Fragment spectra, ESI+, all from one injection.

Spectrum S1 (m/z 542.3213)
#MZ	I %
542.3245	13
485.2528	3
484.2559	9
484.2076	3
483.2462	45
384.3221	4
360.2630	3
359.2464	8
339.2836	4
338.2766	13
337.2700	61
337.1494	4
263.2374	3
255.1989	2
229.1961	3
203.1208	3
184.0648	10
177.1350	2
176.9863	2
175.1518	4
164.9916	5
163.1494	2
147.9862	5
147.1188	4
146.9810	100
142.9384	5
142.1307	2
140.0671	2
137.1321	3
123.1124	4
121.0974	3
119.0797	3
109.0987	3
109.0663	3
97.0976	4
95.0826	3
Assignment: Likely formula C26H50NO7P ([M+Na]+, ion C26H50NNaO7P+). Likely class: Glycerophospholipids. Estimated probability 0.96. RT = 5.7 min.
Fragment ions: m/z 146.9810 C2H5NaO4P+ | m/z 164.9916 C2H7NaO5P+ | m/z 339.2836 C19H40NaO3+ | m/z 483.2462 C23H41NaO7P+ | m/z 542.3245 C26H50NNaO7P+ precursor

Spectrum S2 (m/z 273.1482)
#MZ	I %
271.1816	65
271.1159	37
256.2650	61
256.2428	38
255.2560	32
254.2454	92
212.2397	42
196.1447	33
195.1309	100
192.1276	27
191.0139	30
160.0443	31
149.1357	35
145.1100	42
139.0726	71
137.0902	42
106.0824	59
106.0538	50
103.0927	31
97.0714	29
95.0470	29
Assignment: Tentative composition C15H22NaO3+. Another ion of the same compound would help confirm this. Some main peaks are unassigned, so the spectrum may be mixed. RT = 4.8 min

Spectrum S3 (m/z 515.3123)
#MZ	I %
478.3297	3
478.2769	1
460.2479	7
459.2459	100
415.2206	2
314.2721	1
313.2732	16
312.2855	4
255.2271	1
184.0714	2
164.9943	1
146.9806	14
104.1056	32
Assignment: Precursor loses C4H8 to 459.2459. By mass alone: 104.1056 C5H14NO+. No confident formula. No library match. RT = 5.9 min

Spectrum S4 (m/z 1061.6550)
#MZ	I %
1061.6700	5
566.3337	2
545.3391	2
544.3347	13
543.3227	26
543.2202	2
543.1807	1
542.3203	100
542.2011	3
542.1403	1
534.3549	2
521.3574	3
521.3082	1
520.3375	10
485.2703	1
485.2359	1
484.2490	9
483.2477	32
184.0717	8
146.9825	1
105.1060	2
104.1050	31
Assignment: Tentative composition C52H100N2NaO14P2+. Some main peaks are unassigned, so the spectrum may be mixed. RT = 5.8 min

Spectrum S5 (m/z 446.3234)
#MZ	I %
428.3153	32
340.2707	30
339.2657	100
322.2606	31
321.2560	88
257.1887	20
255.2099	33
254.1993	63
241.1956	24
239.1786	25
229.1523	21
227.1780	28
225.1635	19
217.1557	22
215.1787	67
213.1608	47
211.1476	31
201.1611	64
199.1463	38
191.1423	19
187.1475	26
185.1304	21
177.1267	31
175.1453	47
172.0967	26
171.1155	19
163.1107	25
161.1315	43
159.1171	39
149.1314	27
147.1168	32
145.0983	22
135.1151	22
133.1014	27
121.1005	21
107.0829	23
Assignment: [M+H-H2O]+ of C27H45NO5; probably Alanine conjugated chenodeoxycholic acid, CC(NC(=O)CCC(C)C1CCC2C3C(O)CC4CC(O)CCC4(C)C3CCC12C)C(=O)O or a near isomer. Estimated probability 0.82. RT = 5.4 min.
Fragment ions: m/z 121.1005 C9H13+ | m/z 133.1014 C10H13+ | m/z 135.1151 C10H15+ | m/z 147.1168 C11H15+ | m/z 149.1314 C11H17+ | m/z 159.1171 C12H15+ | m/z 161.1315 C12H17+ | m/z 163.1107 C11H15O+ | m/z 171.1155 C13H15+ | m/z 172.0967 C8H14NO3+ | m/z 175.1453 C13H19+ | m/z 177.1267 C12H17O+ | m/z 185.1304 C14H17+ | m/z 187.1475 C14H19+ | m/z 191.1423 C13H19O+ | m/z 199.1463 C15H19+ | m/z 201.1611 C15H21+ | m/z 211.1476 C16H19+ | m/z 213.1608 C16H21+ | m/z 215.1787 C16H23+ | m/z 217.1557 C15H21O+ | m/z 225.1635 C17H21+ | m/z 227.1780 C17H23+ | m/z 239.1786 C18H23+ | m/z 241.1956 C18H25+ | m/z 255.2099 C19H27+ | m/z 257.1887 C18H25O+ | m/z 321.2560 C24H33+ | m/z 339.2657 C24H35O+ | m/z 428.3153 C27H42NO3+

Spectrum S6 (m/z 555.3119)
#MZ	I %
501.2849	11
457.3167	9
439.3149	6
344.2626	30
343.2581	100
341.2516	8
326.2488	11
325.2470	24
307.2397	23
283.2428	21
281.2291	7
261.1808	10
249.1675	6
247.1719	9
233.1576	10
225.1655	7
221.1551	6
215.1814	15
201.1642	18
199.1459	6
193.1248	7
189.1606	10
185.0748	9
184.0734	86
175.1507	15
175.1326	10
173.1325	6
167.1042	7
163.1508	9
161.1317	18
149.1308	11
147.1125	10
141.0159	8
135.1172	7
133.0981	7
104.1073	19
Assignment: By mass alone: 135.1172 C10H15+, 104.1073 C5H14NO+. No confident formula. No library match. RT = 4.6 min

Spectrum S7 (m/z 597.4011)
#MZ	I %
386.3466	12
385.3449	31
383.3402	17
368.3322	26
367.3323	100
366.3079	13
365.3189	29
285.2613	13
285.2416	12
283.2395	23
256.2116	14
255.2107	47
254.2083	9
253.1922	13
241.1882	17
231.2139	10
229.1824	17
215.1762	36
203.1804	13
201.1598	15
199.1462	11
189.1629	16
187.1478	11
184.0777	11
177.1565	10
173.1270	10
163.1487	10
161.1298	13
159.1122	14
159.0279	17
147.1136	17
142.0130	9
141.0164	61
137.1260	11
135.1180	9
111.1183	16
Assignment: Tentative composition C33H57O9+. Another ion of the same compound would help confirm this. Estimated probability 0.75. RT = 5.7 min.
Fragment ions: m/z 141.0164 C6H5O4+ | m/z 159.0279 C6H7O5+ | m/z 163.1487 C12H19+ | m/z 187.1478 C14H19+ | m/z 189.1629 C14H21+ | m/z 199.1462 C15H19+ | m/z 203.1804 C15H23+ | m/z 215.1762 C16H23+ | m/z 253.1922 C19H25+ | m/z 255.2107 C19H27+ | m/z 283.2395 C21H31+ | m/z 285.2416 C17H33O3+ | m/z 367.3323 C27H43+ | m/z 385.3449 C27H45O+

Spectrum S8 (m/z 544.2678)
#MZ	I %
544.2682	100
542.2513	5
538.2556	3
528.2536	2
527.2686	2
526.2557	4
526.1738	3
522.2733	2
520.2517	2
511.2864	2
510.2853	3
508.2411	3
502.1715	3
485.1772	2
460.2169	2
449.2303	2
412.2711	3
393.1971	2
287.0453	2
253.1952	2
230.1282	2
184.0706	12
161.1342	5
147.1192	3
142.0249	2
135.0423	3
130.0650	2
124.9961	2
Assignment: Precursor loses H2O to 526.2557. Tentative formulas, best first: C28H43NNaO6S+ 0.55; C25H47KNO7S+ 0.11. The first would be C28H43NO6S as [M+Na]+. Under C28H43NNaO6S+: assigned ions: 526.2557 C28H41NNaO5S+, 510.2853 C28H41NNaO6+, 460.2169 C25H34NO5S+, 412.2711 C22H38NO6+, 184.0706 C10H11NNaO+, 161.1342 C9H21S+, 147.1192 C8H19S+, 142.0249 C7H5NNaO+, 130.0650 C9H8N+. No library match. RT = 4.8 min

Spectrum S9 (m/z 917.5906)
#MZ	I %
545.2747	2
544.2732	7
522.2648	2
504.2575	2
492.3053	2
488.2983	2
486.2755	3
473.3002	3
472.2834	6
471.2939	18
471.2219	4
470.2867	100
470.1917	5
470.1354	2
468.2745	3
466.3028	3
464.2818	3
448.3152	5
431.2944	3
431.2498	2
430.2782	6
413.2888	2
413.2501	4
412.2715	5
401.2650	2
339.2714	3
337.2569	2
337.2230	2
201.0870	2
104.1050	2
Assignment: Tentative composition C52H82N2NaO10+. Estimated probability 0.72. RT = 4.8 min

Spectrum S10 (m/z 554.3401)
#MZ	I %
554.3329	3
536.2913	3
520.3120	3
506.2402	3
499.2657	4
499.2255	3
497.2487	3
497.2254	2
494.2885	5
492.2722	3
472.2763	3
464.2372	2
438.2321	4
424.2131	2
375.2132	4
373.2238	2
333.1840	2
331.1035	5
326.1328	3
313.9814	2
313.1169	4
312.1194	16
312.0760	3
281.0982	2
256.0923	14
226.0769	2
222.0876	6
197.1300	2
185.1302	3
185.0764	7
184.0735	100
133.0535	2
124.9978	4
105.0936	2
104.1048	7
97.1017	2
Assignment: Likely formula C26H52NO9P ([M+H]+, ion C26H53NO9P+). Estimated probability 0.92. RT = 5.2 min.
Structure candidates for C26H52NO9P [M+H]+, most likely first: CC(=O)OC(COCCCCCCCCCCCCCCCC(=O)O)COP(=O)([O-])OCC[N+](C)(C)C (0.24) | CCCCCCCCC1OC1CCCCCCCC(=O)OCC(COP(=O)([O-])OCC[N+](C)(C)C)OO (in silico) (0.05) | something else (0.71)
Fragment ions: m/z 104.1048 C5H14NO+ | m/z 124.9978 C2H6O4P+ | m/z 222.0876 C8H17NO4P+ | m/z 256.0923 C8H19NO6P+ | m/z 312.1194 C11H23NO7P+ | m/z 494.2885 C23H45NO8P+

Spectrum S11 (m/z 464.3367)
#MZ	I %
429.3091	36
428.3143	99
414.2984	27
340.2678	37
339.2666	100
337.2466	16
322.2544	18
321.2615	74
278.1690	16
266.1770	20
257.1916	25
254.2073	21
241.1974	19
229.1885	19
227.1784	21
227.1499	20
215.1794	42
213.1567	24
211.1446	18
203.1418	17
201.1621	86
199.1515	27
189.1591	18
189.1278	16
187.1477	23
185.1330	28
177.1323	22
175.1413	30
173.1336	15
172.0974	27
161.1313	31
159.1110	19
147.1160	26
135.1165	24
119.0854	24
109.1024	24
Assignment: [M+H]+ of C27H45NO5; probably Ala-DCA, CC(NC(=O)CCC(C)C1CCC2C3CCC4CC(O)CCC4(C)C3CC(O)C12C)C(=O)O or a near isomer. Likely class: Steroids and steroid derivatives. Estimated probability 0.90. RT = 5.2 min.
Fragment ions: m/z 109.1024 C8H13+ | m/z 119.0854 C9H11+ | m/z 135.1165 C10H15+ | m/z 147.1160 C11H15+ | m/z 161.1313 C12H17+ | m/z 172.0974 C8H14NO3+ | m/z 185.1330 C14H17+ | m/z 187.1477 C14H19+ | m/z 189.1278 C13H17O+ | m/z 201.1621 C15H21+ | m/z 203.1418 C14H19O+ | m/z 215.1794 C16H23+ | m/z 227.1784 C17H23+ | m/z 254.2073 C15H28NO2+ | m/z 257.1916 C18H25O+ | m/z 321.2615 C17H37O5+ | m/z 322.2544 C16H36NO5+ | m/z 339.2666 C24H35O+ | m/z 414.2984 C26H40NO3+ | m/z 428.3143 C27H42NO3+

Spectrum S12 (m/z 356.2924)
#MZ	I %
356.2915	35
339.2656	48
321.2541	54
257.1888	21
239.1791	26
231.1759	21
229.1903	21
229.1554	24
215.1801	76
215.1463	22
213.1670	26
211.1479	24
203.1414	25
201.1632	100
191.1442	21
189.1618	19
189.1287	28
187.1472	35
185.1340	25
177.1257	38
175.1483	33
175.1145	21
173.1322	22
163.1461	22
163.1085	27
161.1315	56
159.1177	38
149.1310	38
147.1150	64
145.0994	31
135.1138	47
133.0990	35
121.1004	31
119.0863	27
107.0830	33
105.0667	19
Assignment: Tentative composition C24H38NO+. Estimated probability 0.69. RT = 5.1 min.
Structure candidates for C24H41NO3 [M+H-2H2O]+, most likely first: CC(CCC(N)=O)C1CCC2C3C(O)CC4CC(O)CCC4(C)C3CCC12C (0.23) | CC(CCC(N)=O)C1CCC2C3CC(O)C4CC(O)CCC4(C)C3CCC12C (in silico) (0.07) | something else (0.70)
Fragment ions: m/z 119.0863 C9H11+ | m/z 121.1004 C9H13+ | m/z 133.0990 C10H13+ | m/z 145.0994 C11H13+ | m/z 147.1150 C11H15+ | m/z 149.1310 C11H17+ | m/z 159.1177 C12H15+ | m/z 161.1315 C12H17+ | m/z 163.1461 C12H19+ | m/z 173.1322 C13H17+ | m/z 175.1483 C13H19+ | m/z 177.1257 C12H17O+ | m/z 187.1472 C14H19+ | m/z 189.1618 C14H21+ | m/z 191.1442 C13H19O+ | m/z 201.1632 C15H21+ | m/z 203.1414 C14H19O+ | m/z 211.1479 C16H19+ | m/z 215.1801 C16H23+ | m/z 229.1554 C16H21O+ | m/z 239.1791 C18H23+ | m/z 257.1888 C18H25O+ | m/z 321.2541 C24H33+ | m/z 339.2656 C24H35O+ | m/z 356.2915 C24H38NO+ precursor

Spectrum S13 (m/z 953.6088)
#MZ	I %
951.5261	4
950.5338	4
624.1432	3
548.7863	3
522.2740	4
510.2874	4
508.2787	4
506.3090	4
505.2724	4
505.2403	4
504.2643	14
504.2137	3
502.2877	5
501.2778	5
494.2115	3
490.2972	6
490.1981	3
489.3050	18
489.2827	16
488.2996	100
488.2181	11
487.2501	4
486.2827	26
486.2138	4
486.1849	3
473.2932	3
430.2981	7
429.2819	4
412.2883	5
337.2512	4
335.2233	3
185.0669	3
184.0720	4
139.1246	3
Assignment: Tentative composition C52H86N2NaO12+. Estimated probability 0.80. RT = 4.6 min.
Fragment ions: m/z 412.2883 C19H42NO8+

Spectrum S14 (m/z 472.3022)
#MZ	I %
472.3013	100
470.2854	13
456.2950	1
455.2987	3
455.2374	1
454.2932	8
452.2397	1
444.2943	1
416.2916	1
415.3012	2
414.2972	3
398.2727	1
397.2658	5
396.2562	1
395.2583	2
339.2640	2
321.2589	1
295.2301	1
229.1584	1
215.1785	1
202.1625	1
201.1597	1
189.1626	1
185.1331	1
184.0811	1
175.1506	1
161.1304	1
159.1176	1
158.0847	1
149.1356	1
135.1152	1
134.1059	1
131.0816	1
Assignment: Ion formula C26H43NNaO5+; adduct and structure open. Estimated probability 0.99. RT = 5.1 min.
Fragment ions: m/z 159.1176 C12H15+ | m/z 185.1331 C14H17+ | m/z 189.1626 C14H21+ | m/z 215.1785 C16H23+ | m/z 229.1584 C16H21O+ | m/z 397.2658 C24H38NaO3+ | m/z 454.2932 C26H41NNaO4+ | m/z 472.3013 C26H43NNaO5+ precursor

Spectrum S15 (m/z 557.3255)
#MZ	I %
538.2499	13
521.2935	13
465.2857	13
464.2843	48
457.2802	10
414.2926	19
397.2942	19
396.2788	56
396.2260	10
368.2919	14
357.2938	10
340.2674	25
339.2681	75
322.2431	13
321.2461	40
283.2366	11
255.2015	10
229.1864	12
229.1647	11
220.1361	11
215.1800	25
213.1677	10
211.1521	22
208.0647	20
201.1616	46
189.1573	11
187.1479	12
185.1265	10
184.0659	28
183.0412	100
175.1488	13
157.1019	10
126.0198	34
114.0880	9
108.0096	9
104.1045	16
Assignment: [M+H]+ of C28H48N2O7S; a weak lead is CC(CCC(=O)NCC(=O)NCCS(=O)(=O)O)C1CCC2C3CCC4CC(O)CCC4(C)C3CC(O)C12C or something close to it. Likely class: Steroids and steroid derivatives. Estimated probability 0.59. RT = 4.6 min.
Structure candidates for C28H48N2O7S [M+H]+, most likely first: CC(CCC(=O)NCC(=O)NCCS(=O)(=O)O)C1CCC2C3CCC4CC(O)CCC4(C)C3CC(O)C12C (0.16) | CC(CCC(=O)N(CCS(=O)(=O)O)CC(N)=O)C1CCC2C3CCC4CC(O)CCC4(C)C3CC(O)C12C (0.06) | CC(CCC(=O)NCC(=O)NCCS(=O)(=O)O)C1CCC2C3C(O)CC4CC(O)CCC4(C)C3CCC12C (in silico) (0.04) | something else (0.74)
Fragment ions: m/z 108.0096 C2H6NO2S+ | m/z 126.0198 C2H8NO3S+ | m/z 157.1019 C12H13+ | m/z 185.1265 C9H17N2O2+ | m/z 187.1479 C14H19+ | m/z 189.1573 C9H21N2O2+ | m/z 201.1616 C15H21+ | m/z 208.0647 C7H14NO4S+ | m/z 211.1521 C13H23S+ | m/z 213.1677 C13H25S+ | m/z 220.1361 C10H22NO2S+ | m/z 283.2366 C16H31N2O2+ | m/z 321.2461 C17H37O3S+ | m/z 340.2674 C20H38NOS+ | m/z 357.2938 C20H41N2OS+ | m/z 368.2919 C25H38NO+ | m/z 464.2843 C26H42NO4S+

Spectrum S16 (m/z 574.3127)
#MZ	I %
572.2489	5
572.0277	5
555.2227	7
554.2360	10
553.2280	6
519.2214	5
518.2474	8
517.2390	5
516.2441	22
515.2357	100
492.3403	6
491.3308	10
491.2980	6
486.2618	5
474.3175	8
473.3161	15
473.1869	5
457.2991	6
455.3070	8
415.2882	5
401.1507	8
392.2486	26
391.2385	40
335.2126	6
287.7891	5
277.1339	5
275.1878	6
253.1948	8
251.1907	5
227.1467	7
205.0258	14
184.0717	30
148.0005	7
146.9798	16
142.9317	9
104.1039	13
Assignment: Tentative composition C26H50NNaO9P+. This scan alone may not settle the call. Estimated probability 0.75. RT = 4.5 min.
Fragment ions: m/z 146.9798 C2H5NaO4P+ | m/z 253.1948 C19H25+ | m/z 473.1869 C20H35NaO9P+ | m/z 515.2357 C23H41NaO9P+ | m/z 518.2474 C22H42NNaO9P+

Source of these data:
Source given for the study: animalia
Acquired on: maXis
Preparation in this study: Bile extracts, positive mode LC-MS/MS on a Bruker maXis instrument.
Material: bile
Method: positive mode LC-MS/MS, maXis
Project: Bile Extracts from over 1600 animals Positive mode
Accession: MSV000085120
